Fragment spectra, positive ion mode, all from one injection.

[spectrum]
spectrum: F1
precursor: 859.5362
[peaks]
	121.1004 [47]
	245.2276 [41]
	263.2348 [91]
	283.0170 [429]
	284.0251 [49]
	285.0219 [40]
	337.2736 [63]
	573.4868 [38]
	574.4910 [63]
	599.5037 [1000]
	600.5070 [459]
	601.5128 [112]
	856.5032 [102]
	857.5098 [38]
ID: Assigned ions: 599.5037 C39H67O4+, 263.2348 C18H31O+. A weak lead: PI 36:4, C45H79O13P, [M+H]+. Observed at 8.1 min.

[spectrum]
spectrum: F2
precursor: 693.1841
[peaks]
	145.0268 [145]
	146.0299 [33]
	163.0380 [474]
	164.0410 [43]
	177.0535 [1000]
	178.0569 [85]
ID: Tentatively COc1cc(C=CC(=O)OC2C(OC(=O)C=Cc3ccc(O)c(O)c3)CC(O)(C(=O)O)CC2OC(=O)C=Cc2ccc(O)c(O)c2)ccc1O or a related isomer (C35H32O15, [M+H]+). Likely class: Organooxygen compounds. Observed at 4.6 min.
Ranked candidates for C35H32O15 [M+H]+: COc1cc(C=CC(=O)OC2C(OC(=O)C=Cc3ccc(O)c(O)c3)CC(O)(C(=O)O)CC2OC(=O)C=Cc2ccc(O)c(O)c2)ccc1O (0.36) | COc1cc(C=CC(=O)OC2CC(O)(C(=O)O)CC(OC(=O)C=Cc3ccc(O)c(O)c3)C2OC(=O)C=Cc2ccc(O)c(O)c2)ccc1O (in silico) (0.09) | none of these (0.55)

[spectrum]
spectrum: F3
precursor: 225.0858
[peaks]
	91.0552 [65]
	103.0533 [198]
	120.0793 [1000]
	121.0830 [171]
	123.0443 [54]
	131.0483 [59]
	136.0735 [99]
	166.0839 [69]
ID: Fragment formulas: 136.0735 C8H10NO+, 120.0793 C8H10N+, 103.0533 C8H7+. Best ion formula, uncertain: C10H13N2O4+. Observed at 0.9 min.
Ranked candidates for C10H12N2O4 [M+H]+: [(n-hydroxyamino)carbonyl]phenylalanine, O=C(NO)NC(Cc1ccccc1)C(=O)O (0.42) | none of these (0.58)

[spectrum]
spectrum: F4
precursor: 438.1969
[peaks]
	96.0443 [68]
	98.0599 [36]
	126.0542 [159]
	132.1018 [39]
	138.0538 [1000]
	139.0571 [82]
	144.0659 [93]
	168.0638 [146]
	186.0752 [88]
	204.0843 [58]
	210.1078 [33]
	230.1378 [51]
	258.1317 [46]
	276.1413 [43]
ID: Best ion formula, uncertain: C18H32NO11+. A better scan would help confirm this. Observed at 0.4 min.
Ranked candidates for C18H33NO12 [M+H-H2O]+: CC(C)CC(NCC1(O)OC(CO)C(OC2OC(CO)C(O)C(O)C2O)C1O)C(=O)O (0.07) | CC(C)CC(NCC1(O)OCC(O)C(OC2OC(CO)C(O)C(O)C2O)C1O)C(=O)O (0.03) | none of these (0.90)

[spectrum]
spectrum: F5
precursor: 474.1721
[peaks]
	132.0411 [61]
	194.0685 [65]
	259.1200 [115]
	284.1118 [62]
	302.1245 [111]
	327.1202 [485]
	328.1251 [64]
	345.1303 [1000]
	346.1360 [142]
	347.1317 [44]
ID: Neutral losses: C5H7NO3 to 345.1303. [M+H]+ of C20H23N7O7, probably Folinic acid, Nc1nc(=O)c2c([nH]1)NCC(CNc1ccc(C(=O)NC(CCC(=O)O)C(=O)O)cc1)N2C=O. Likely class: Carboxylic acids and derivatives. Observed at 1.0 min.
Ranked candidates for C20H23N7O7 [M+H]+: Folinic acid, Nc1nc(=O)c2c([nH]1)NCC(CNc1ccc(C(=O)NC(CCC(=O)O)C(=O)O)cc1)N2C=O (0.75) | CN1C(=O)c2nc(N)nc(=O)n2CC1CNc1ccc(C(=O)NC(CCC(=O)O)C(=O)O)cc1 (0.05) | 10-Formyltetrahydrofolate, Nc1nc2c(c(=O)[nH]1)NC(CN(C=O)c1ccc(C(=O)NC(CCC(=O)O)C(=O)O)cc1)CN2 (0.03) | none of these (0.17)

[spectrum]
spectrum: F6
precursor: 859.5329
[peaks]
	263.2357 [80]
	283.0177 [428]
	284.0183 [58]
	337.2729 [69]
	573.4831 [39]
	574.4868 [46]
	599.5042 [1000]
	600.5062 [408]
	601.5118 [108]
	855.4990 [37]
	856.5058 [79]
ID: A weak lead: PI 36:4, C45H79O13P, [M+H]+. Observed at 8.1 min.

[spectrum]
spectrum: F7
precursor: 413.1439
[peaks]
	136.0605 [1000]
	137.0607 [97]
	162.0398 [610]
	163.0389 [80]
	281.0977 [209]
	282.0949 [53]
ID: Reads as metal adduct ion. Observed at 2.2 min.

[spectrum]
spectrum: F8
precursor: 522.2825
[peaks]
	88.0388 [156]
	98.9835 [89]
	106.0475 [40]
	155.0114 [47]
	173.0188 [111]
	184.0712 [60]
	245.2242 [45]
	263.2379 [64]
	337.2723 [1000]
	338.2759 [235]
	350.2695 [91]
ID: Assigned ions: 350.2695 C21H36NO3+, 337.2723 C21H37O3+, 173.0188 C3H10O6P+, 88.0388 C3H6NO2+. Likely the lipid LPS 18:2 (C24H44NO9P, [M+H]+). Observed at 6.7 min.

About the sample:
Source given for the study: food metagenome
Acquired on: maXis
Study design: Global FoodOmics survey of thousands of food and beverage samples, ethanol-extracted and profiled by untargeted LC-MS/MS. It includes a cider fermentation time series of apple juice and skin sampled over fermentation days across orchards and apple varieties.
Extract: ethanol-water
Material: food
Method: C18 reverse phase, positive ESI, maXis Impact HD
Project: GFOP - Food - Plate1-26;28
